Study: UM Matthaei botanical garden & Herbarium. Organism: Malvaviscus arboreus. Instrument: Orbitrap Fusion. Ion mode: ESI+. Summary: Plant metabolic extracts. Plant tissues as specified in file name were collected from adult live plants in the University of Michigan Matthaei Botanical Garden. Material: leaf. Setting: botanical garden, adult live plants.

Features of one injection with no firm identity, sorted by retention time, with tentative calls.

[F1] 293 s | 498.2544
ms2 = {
    189.1120: (42, "C9H17O4+"),
    193.1224: (100, "C12H17O2+"),
    227.1277: (275, "C12H19O4+"),
    267.1588: (175, "C15H23O4+"),
    284.1617: 47,
    301.1644: (1000, "C15H25O6+ (C6H15NO6 lost)")
}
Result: Ion C21H40NO12+, likely [M+NH4]+ of C21H36O12; structure open. This scan alone may not settle the call. Confidence 0.75.

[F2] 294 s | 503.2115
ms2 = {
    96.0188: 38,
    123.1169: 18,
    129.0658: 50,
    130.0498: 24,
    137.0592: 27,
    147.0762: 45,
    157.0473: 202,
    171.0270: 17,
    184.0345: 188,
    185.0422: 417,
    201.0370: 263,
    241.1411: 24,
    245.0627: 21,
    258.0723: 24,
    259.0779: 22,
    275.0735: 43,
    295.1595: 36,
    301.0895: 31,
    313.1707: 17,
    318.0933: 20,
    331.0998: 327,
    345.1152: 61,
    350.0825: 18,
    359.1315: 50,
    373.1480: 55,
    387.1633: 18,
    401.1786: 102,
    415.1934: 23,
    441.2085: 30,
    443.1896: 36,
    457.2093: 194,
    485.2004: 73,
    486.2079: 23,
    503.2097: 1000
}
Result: Tentative composition C23H35O12+. This scan alone may not settle the call.

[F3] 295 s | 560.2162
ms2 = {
    149.0597: (49, "C9H9O2+"),
    177.0544: (80, "C10H9O3+"),
    181.0858: (80, "C10H13O3+"),
    193.0859: (209, "C11H13O3+"),
    197.0804: (50, "C10H13O4+"),
    209.0807: (629, "C11H13O4+"),
    211.0963: (1000, "C11H15O4+")
}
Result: Ion C25H38NO11S+, likely [M+NH4]+ of C25H34O11S; structure open. Another ion of the same compound would help confirm this. Confidence 0.71.

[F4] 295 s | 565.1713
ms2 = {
    193.0860: (96, "C11H13O3+"),
    211.0964: (328, "C11H15O4+"),
    232.0706: (395, "C11H13NaO4+•"),
    234.0861: (1000, "C11H15NaO4+•"),
    235.0938: (102, "C11H16NaO4+"),
    413.1563: (78, "C21H26NaO7+ (C4H8O4S lost)"),
    443.1679: (60, "C22H28NaO8+ (C3H6O3S lost)"),
    565.1708: (514, "C25H34NaO11S+ precursor")
}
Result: Ion C25H34NaO11S+, likely [M+Na]+ of C25H34O11S; structure open. Confidence 0.76.

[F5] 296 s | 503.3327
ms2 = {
    69.0709: (67, "C5H9+"),
    81.0708: (144, "C6H9+"),
    83.0611: (55, "C4H7N2+"),
    84.0452: (174, "C4H6NO+"),
    93.0702: (74, "C7H9+"),
    95.0863: (139, "C7H11+"),
    97.1021: (120, "C7H13+"),
    101.0713: (237, "C4H9N2O+"),
    102.0555: (138, "C4H8NO2+"),
    107.0861: (74, "C8H11+"),
    109.1018: (116, "C8H13+"),
    111.1173: (59, "C8H15+"),
    121.1017: (135, "C9H13+"),
    123.1172: (211, "C9H15+"),
    129.0659: (1000, "C5H9N2O2+"),
    130.0499: (366, "C5H8NO3+"),
    133.1017: (82, "C10H13+"),
    135.1170: (118, "C10H15+"),
    139.1127: (72, "C9H15O+"),
    147.0763: (811, "C5H11N2O3+"),
    147.1168: (91, "C11H15+"),
    149.1330: (67, "C11H17+"),
    159.1173: (110, "C12H15+"),
    161.1328: (77, "C12H17+"),
    187.1489: (70, "C14H19+"),
    188.1285: (57, "C9H18NO3+"),
    275.2365: (101, "C19H31O+"),
    285.2219: 121,
    291.2287: (61, "C14H31N2O4+"),
    293.2492: (90, "C19H33O2+"),
    303.2312: 395,
    315.1913: (85, "C15H27N2O5+ (C10H20O3 lost)"),
    321.2439: (117, "C20H33O3+ (C5H14N2O5 lost)"),
    437.3042: 98,
    449.3010: (203, "C25H41N2O5+ (3 H2O lost)"),
    467.3123: (67, "C25H43N2O6+ (2 H2O lost)")
}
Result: Ion C25H47N2O8+, likely [M+H]+ of C25H46N2O8; structure open. Confidence 0.75.

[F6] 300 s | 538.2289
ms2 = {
    85.0290: (72, "C4H5O2+"),
    137.0597: (914, "C8H9O2+"),
    163.0753: (144, "C10H11O2+"),
    206.0443: (153, "C10H8NO4+"),
    223.0966: (59, "C12H15O4+"),
    263.1058: (51, "C18H15O2+"),
    291.1010: (154, "C19H15O3+"),
    305.1155: 84,
    323.1269: 260,
    341.1380: (1000, "C20H21O5+ (C6H15NO6 lost)"),
    359.1483: (466, "C20H23O6+ (C6H13NO5 lost)")
}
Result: Tentatively Matairesinoside, COc1cc(CC2COC(=O)C2Cc2ccc(OC3OC(CO)C(O)C(O)C3O)c(OC)c2)ccc1O or a related isomer (C26H32O11, [M+NH4]+). Likely class: Lignan glycosides. Confidence 0.53.
Ranked candidates for C26H32O11 [M+NH4]+: Matairesinoside, COc1cc(CC2COC(=O)C2Cc2ccc(OC3OC(CO)C(O)C(O)C3O)c(OC)c2)ccc1O (0.53); Styraxlignolide d, COc1cc(CC2C(=O)OCC2Cc2ccc(OC3OC(CO)C(O)C(O)C3O)c(OC)c2)ccc1O (0.08); not listed (0.39)

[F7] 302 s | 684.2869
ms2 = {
    103.0393: (54, "C4H7O3+"),
    127.0394: (85, "C6H7O3+"),
    145.0493: (129, "C6H9O4+"),
    151.0751: (138, "C9H11O2+"),
    163.0606: (96, "C6H11O5+"),
    187.1477: (47, "C14H19+"),
    189.0910: (57, "C12H13O2+"),
    201.1635: (71, "C15H21+"),
    205.1589: (115, "C14H21O+"),
    219.1739: (68, "C15H23O+"),
    287.1271: (203, "C17H19O4+"),
    313.1427: (225, "C19H21O4+"),
    331.1536: (1000, "C19H23O5+"),
    395.3300: 48,
    405.3155: 115,
    423.3255: 181,
    425.3408: 46,
    439.3228: 41,
    451.3200: 121,
    469.3307: 323,
    631.3834: 208
}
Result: Ion C32H46NO15+, likely [M+NH4]+ of C32H42O15; structure open. Confidence 0.80.

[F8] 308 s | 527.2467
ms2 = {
    243.0473: (86, "C8H12NaO7+"),
    245.0630: (83, "C8H14NaO7+"),
    261.1823: (62, "C15H26NaO2+"),
    263.1981: (66, "C15H28NaO2+"),
    279.1928: (185, "C15H28NaO3+"),
    287.0371: (545, "C9H12NaO9+"),
    289.0528: (843, "C9H14NaO9+"),
    441.2473: (37, "C21H38NaO8+ (C3H2O3 lost)"),
    483.2561: (202, "C23H40NaO9+ (CO2 lost)"),
    527.2458: (1000, "C24H40NaO11+ precursor")
}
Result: Ion C24H40NaO11+, likely [M+Na]+ of C24H40O11; structure open. Confidence 0.89.

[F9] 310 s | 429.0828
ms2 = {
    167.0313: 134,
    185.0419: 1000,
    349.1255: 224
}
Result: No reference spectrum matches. Formula candidates: C16H22NaO10S+ (74% of fragment height). Precursor loses SO3 to 349.1255.

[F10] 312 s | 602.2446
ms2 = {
    93.0704: (193, "C7H9+"),
    95.0860: (61, "C7H11+"),
    97.0288: (1000, "C5H5O2+"),
    107.0858: (135, "C8H11+"),
    115.0391: (106, "C5H7O3+"),
    119.0858: (594, "C9H11+"),
    121.1013: (539, "C9H13+"),
    121.8375: 60,
    123.0443: (54, "C7H7O2+"),
    145.1012: (67, "C11H13+"),
    149.0966: (185, "C10H13O+"),
    151.0755: (70, "C9H11O2+"),
    159.0807: (70, "C11H11O+"),
    159.1168: (70, "C12H15+"),
    164.0826: 61,
    167.1063: (81, "C10H15O2+"),
    171.0809: (73, "C12H11O+"),
    171.1169: (119, "C13H15+"),
    189.0907: (193, "C12H13O2+"),
    189.1273: (81, "C13H17O+"),
    191.1078: (100, "C12H15O2+"),
    199.1117: (177, "C14H15O+"),
    217.1220: (499, "C14H17O2+"),
    227.1064: (82, "C15H15O2+"),
    233.1169: (73, "C14H17O3+"),
    245.1170: (469, "C15H17O3+"),
    263.1273: (298, "C15H19O4+"),
    281.1383: (229, "C15H21O5+"),
    395.1691: (170, "C20H27O8+"),
    425.7626: 56
}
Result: Tentative composition C27H40NO14+. Confidence 0.77.

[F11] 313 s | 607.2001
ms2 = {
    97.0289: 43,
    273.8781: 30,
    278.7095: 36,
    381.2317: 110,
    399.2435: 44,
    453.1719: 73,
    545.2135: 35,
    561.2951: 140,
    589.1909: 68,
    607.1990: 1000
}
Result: Tentative composition C29H35O14+. This scan alone may not settle the call.

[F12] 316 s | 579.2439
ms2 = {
    57.0345: (98, "C3H5O+"),
    103.0393: (126, "C4H7O3+"),
    117.0548: (1000, "C5H9O3+"),
    127.0392: (117, "C6H7O3+"),
    139.0389: (43, "C7H7O3+"),
    151.0757: (41, "C9H11O2+"),
    157.0863: (66, "C8H13O3+"),
    167.0704: (108, "C9H11O3+"),
    181.0857: (201, "C10H13O3+"),
    183.0658: (56, "C9H11O4+"),
    189.0907: (262, "C12H13O2+"),
    201.0754: (246, "C9H13O5+"),
    207.1024: (99, "C12H15O3+"),
    219.0855: (128, "C9H15O6+"),
    285.1127: (57, "C17H17O4+"),
    287.0560: (56, "C15H11O6+"),
    311.1285: (41, "C19H19O4+"),
    315.1228: (68, "C18H19O5+"),
    317.1378: (120, "C18H21O5+"),
    343.1551: (162, "C20H23O5+"),
    359.1473: 116,
    360.1561: (232, "C20H24O6+•"),
    361.1642: (679, "C20H25O6+"),
    435.2017: (72, "C23H31O8+ (C6H8O4 lost)"),
    530.2211: 45
}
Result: Tentative composition C29H39O12+. Confidence 0.63.

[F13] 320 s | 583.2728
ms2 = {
    145.8690: 16,
    201.0367: (85, "C6H10NaO6+"),
    203.0518: (61, "C6H12NaO6+"),
    340.6724: 14,
    403.2074: 111,
    405.2244: (353, "C21H34NaO6+ (C6H10O6 lost)"),
    407.2375: 58,
    423.2357: (36, "C21H36NaO7+ (C6H8O5 lost)"),
    480.2481: 14,
    583.2722: (1000, "C27H44NaO12+ precursor")
}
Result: Ion C27H44NaO12+, likely [M+Na]+ of C27H44O12; structure open. Another ion of the same compound would help confirm this. Confidence 0.88.

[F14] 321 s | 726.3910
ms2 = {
    81.0340: (191, "C5H5O+"),
    81.0704: (112, "C6H9+"),
    85.0289: (184, "C4H5O2+"),
    95.0496: (96, "C6H7O+"),
    95.0858: (100, "C7H11+"),
    103.0393: (117, "C4H7O3+"),
    107.0857: (119, "C8H11+"),
    119.0857: (116, "C9H11+"),
    121.1012: (122, "C9H13+"),
    127.0390: (139, "C6H7O3+"),
    135.1172: (118, "C10H15+"),
    145.0493: (158, "C6H9O4+"),
    147.1173: (112, "C11H15+"),
    149.0962: (147, "C10H13O+"),
    163.1116: (198, "C11H15O+"),
    175.1119: (132, "C12H15O+"),
    191.1066: (133, "C12H15O2+"),
    193.1223: (794, "C12H17O2+"),
    203.1796: (144, "C15H23+"),
    206.0452: (768, "C10H8NO4+"),
    209.1169: (970, "C12H17O3+"),
    211.1329: (1000, "C12H19O3+"),
    227.1282: (556, "C12H19O4+"),
    241.1404: 92,
    259.1529: (154, "C13H23O5+"),
    265.1436: (92, "C15H21O4+"),
    267.1588: (589, "C15H23O4+"),
    269.1389: (95, "C14H21O5+"),
    283.1531: (744, "C15H23O5+"),
    285.1692: (805, "C15H25O5+"),
    301.1647: (934, "C15H25O6+"),
    447.2726: 101,
    475.2682: 350,
    479.2587: 93,
    493.2802: 764,
    511.2883: 963
}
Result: Tentative composition C33H60NO16+. Confidence 0.80.

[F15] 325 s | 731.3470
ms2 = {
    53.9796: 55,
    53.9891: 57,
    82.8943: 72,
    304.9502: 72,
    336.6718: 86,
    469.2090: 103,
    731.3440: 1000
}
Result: Tentative composition C33H56NaO16+. Another ion of the same compound would help confirm this.

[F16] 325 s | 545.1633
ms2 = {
    75.0397: 15,
    84.0134: 14,
    114.8449: 17,
    246.7593: 20,
    317.0840: (161, "C11H18NaO9+"),
    444.8023: 20,
    545.1626: (1000, "C25H30NaO12+ precursor")
}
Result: Tentative composition C25H30NaO12+. Confidence 0.73.
Ranked candidates for C25H30O12 [M+Na]+: Lysidiside l, Oc1ccc(C=Cc2cc(O)cc(OC3OC(COC4OCC(O)C(O)C4O)C(O)C(O)C3O)c2)cc1 (0.12); not listed (0.88)
